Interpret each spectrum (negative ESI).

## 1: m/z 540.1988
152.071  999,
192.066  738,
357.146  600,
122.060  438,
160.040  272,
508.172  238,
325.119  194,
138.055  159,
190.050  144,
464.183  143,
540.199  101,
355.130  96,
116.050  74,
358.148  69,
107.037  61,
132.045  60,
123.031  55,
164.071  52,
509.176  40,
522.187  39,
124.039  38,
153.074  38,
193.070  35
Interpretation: Neutral losses: CH4O to 508.172. By mass alone: 107.037 C4H3N4-. Energy setting: 27.5.

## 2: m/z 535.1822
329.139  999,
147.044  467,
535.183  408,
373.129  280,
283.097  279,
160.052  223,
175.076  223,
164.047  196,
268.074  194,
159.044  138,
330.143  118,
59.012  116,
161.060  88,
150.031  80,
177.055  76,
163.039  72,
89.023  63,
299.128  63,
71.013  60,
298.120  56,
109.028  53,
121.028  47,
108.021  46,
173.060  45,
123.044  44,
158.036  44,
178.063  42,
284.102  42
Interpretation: Neutral losses: C6H10O5 to 373.129. By mass alone: 150.031 C6H4N3O2-. Energy setting: 27.5.

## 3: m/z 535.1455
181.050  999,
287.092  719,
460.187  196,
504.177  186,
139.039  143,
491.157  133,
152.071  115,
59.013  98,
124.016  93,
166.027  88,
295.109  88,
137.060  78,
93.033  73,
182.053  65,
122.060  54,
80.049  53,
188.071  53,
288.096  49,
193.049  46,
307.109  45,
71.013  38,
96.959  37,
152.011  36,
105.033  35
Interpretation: C25H27O13-; most likely C25H28O13 as [M-H]-. No structure assigned. Energy setting: 27.5.

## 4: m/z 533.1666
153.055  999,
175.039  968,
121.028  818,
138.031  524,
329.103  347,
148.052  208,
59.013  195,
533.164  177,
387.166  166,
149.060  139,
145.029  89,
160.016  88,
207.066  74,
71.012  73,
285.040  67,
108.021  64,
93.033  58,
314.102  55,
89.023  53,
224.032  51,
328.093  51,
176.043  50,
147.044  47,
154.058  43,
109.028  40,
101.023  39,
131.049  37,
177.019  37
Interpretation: By mass alone: 138.031 C5H4N3O2-, 108.021 C4H2N3O-. Energy setting: 27.5.

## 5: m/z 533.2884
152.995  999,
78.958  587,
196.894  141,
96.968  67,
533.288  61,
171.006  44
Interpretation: C26H46O9P-; most likely C26H47O9P as [M-H]-. No structure assigned. Energy setting: 27.5.

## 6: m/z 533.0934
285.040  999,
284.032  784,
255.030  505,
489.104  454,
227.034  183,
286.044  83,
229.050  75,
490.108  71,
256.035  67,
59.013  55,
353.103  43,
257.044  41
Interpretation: [M-H]- of C24H22O14; a weak lead is UNII-Y21Y84KXUM, O=C(O)CC(=O)OCC1OC(Oc2c(-c3ccc(O)cc3)oc3cc(O)cc(O)c3c2=O)C(O)C(O)C1O or something close to it. Likely class: Flavonoids. Energy setting: 27.5.
Peaks: 227.034 C13H7O4- | 284.032 C15H8O6-• | 285.040 C15H9O6- | 353.103 C20H17O6- (C4H4O8 lost) | 489.104 C23H21O12- (CO2 lost)
Chance of each structure for C24H22O14 [M-H]-: UNII-Y21Y84KXUM, O=C(O)CC(=O)OCC1OC(Oc2c(-c3ccc(O)cc3)oc3cc(O)cc(O)c3c2=O)C(O)C(O)C1O, p=35% | O=C(O)CC(=O)OC1C(CO)OC(Oc2c(-c3ccc(O)cc3)oc3cc(O)cc(O)c3c2=O)C(O)C1O, p=8% | O=C(O)CC(=O)OC1C(O)C(CO)OC(Oc2c(-c3ccc(O)cc3)oc3cc(O)cc(O)c3c2=O)C1O, p=7% | something else, p=50%

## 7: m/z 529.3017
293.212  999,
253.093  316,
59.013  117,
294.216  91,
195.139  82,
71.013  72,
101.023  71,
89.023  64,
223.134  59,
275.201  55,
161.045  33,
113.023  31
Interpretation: A weak lead: MGMG 18:3;O, C27H46O10, [M-H]-. Energy setting: 27.5.
Peaks: 195.139 C12H19O2- | 223.134 C13H19O3- | 253.093 C9H17O8- | 275.201 C18H27O2- | 293.212 C18H29O3-

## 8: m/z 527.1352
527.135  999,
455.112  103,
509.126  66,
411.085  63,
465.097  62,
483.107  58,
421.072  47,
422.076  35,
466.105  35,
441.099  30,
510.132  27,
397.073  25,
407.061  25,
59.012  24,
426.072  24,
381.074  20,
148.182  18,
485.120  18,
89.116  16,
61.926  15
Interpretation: Neutral losses: H2O to 509.126. Energy setting: 27.5.

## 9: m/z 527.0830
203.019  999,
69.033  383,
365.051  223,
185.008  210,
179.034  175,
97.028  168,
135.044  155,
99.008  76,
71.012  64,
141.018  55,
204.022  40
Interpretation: [M-H]- of C25H20O13; a weak lead is O=C(C=Cc1ccc(O)c(O)c1)OC1C=C(C(=O)O)OC(C(=O)O)C1OC(=O)C=Cc1ccc(O)c(O)c1 or something close to it. Likely class: Carboxylic acids and derivatives. Energy setting: 27.5.
Peaks: 203.019 C7H7O7- | 365.051 C16H13O10- (C9H6O3 lost)
Chance of each structure for C25H20O13 [M-H]-: O=C(C=Cc1ccc(O)c(O)c1)OC1C=C(C(=O)O)OC(C(=O)O)C1OC(=O)C=Cc1ccc(O)c(O)c1, p=34% | something else, p=66%

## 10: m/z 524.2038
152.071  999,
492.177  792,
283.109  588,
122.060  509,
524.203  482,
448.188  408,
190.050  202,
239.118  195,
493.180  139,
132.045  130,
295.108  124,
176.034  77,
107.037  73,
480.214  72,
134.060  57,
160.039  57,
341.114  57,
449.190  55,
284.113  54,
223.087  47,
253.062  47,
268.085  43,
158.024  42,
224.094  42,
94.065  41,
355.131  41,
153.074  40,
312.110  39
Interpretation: Neutral losses: CH4O to 492.177. By mass alone: 107.037 C4H3N4-. Energy setting: 27.5.

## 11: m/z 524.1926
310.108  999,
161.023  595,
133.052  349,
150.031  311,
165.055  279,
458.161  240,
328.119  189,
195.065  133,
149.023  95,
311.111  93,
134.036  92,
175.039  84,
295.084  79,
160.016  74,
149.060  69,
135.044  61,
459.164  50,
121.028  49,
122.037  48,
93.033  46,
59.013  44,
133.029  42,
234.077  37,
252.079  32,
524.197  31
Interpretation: By mass alone: 150.031 C6H4N3O2-, 133.052 C6H5N4-. Energy setting: 27.5.

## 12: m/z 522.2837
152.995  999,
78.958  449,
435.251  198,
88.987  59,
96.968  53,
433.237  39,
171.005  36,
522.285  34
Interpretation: Tentative composition C24H45NO9P-. This spectrum alone may not be enough to confirm it. Energy setting: 27.5.

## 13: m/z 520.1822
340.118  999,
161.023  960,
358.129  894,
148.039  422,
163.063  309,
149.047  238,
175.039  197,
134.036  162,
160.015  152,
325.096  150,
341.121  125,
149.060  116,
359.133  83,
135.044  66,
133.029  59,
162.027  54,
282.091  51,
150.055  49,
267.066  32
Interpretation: Neutral losses: C6H10O5 to 358.129, C6H12O6 to 340.118. By mass alone: 149.047 C6H5N4O-. Energy setting: 27.5.

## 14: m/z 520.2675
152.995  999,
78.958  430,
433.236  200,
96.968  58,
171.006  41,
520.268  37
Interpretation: Tentative composition C24H43NO9P-. This spectrum alone may not be enough to confirm it. Energy setting: 27.5.

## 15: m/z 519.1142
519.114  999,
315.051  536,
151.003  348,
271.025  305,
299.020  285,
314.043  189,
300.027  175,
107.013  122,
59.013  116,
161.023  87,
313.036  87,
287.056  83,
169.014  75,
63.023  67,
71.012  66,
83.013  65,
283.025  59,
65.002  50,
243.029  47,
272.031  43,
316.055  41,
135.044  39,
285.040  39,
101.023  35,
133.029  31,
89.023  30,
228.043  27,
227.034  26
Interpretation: [M-H]- of C24H24O13; a weak lead is isorhamnetin 3-(6''-acetylgalactoside), COc1cc(-c2oc3cc(O)cc(O)c3c(=O)c2OC2OC(COC(C)=O)C(O)C(O)C2O)ccc1O or something close to it. Likely class: Flavonoids. Energy setting: 27.5.
Peaks: 133.029 C8H5O2- | 135.044 C8H7O2- | 169.014 C7H5O5- | 227.034 C13H7O4- | 285.040 C15H9O6- | 287.056 C15H11O6- | 313.036 C16H9O7- | 314.043 C16H10O7-• | 315.051 C16H11O7- | 519.114 precursor
Chance of each structure for C24H24O13 [M-H]-: isorhamnetin 3-(6''-acetylgalactoside), COc1cc(-c2oc3cc(O)cc(O)c3c(=O)c2OC2OC(COC(C)=O)C(O)C(O)C2O)ccc1O, p=19% | something else, p=81%

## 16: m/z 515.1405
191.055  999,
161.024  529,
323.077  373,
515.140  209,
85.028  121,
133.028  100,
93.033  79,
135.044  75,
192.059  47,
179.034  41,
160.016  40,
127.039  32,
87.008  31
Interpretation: Tentative composition C22H27O14-. This spectrum alone may not be enough to confirm it. Energy setting: 27.5.
Peaks: 179.034 C9H7O4- | 191.055 C7H11O6- | 323.077 C15H15O8- (C7H12O6 lost) | 515.140 precursor

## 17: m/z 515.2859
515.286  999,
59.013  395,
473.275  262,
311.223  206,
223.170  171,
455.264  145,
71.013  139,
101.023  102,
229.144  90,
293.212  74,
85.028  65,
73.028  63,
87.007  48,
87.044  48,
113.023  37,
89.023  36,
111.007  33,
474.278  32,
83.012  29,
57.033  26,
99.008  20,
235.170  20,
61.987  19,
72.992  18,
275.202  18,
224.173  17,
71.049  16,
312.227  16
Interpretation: Neutral losses: C2H2O to 473.275, C2H4O2 to 455.264. Energy setting: 27.5.

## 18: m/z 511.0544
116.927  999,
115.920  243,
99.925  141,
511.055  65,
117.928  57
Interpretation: Likely inorganic or metal-containing ion. Energy setting: 27.5.

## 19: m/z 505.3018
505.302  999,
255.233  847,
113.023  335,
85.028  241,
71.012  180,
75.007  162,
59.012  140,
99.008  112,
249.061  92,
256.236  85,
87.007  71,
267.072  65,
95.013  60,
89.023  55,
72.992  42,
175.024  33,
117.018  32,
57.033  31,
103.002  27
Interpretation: Tentative composition C25H45O10-. This spectrum alone may not be enough to confirm it. Energy setting: 27.5.

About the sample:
Species named by the depositors: Portulaca oleracea
Mass spectrometer: Q Exactive
Study: Reference metabolome of Portulaca oleracea, several tissues, redundant spectra removed
